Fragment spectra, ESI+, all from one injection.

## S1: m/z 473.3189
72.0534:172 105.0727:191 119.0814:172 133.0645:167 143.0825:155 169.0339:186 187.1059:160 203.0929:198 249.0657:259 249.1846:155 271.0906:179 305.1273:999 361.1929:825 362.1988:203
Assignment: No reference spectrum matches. No confident formula. Small ions: 119.0814 C4H11N2O2+. RT = 9.0 min

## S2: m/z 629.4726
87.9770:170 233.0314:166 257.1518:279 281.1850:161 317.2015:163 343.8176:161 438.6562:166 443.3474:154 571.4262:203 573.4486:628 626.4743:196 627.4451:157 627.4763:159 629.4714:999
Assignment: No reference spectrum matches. No confident formula. RT = 10.0 min

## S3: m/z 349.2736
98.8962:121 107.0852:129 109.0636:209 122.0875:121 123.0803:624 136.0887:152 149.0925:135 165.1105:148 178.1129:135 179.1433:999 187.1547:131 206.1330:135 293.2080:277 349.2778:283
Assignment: The ion is C22H37O3+. RT = 10.0 min

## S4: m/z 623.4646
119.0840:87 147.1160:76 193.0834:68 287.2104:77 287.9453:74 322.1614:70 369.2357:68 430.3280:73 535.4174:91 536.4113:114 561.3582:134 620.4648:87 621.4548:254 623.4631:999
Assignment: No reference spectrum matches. No confident formula. Small ions: 147.1160 C11H15+. RT = 10.1 min

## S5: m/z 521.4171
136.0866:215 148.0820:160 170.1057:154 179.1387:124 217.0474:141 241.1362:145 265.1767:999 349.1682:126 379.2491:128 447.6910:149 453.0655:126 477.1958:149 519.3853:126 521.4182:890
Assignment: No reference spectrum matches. No confident formula. Small ions: 136.0866 C7H10N3+. RT = 10.3 min

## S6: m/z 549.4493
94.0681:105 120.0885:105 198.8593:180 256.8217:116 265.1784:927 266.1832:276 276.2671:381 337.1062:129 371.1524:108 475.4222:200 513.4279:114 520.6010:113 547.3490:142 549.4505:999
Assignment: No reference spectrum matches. No confident formula. Precursor loses 2 H2O to 513.4279. RT = 10.9 min

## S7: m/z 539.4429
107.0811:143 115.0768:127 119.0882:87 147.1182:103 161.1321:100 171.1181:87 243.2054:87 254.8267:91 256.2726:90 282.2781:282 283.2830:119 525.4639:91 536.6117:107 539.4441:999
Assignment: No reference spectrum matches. No confident formula. Small ions: 161.1321 C12H17+, 107.0811 C3H11N2O2+. RT = 11.3 min

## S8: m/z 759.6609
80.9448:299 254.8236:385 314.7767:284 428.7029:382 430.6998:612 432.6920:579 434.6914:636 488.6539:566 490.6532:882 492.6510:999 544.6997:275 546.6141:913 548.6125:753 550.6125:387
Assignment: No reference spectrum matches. No confident formula. RT = 12.4 min

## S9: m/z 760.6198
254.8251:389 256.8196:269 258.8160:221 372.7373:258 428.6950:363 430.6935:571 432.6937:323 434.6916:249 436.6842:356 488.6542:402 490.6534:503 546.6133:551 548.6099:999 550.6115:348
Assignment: Best ion formula, uncertain: C43H87NO7P+. Some main peaks are unassigned, so the spectrum may be mixed. RT = 12.9 min

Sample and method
Species named by the depositors: Porites
Acquired on: maXis
Method: maXis QTOF
Title: Coral Interface Metabolomics
MassIVE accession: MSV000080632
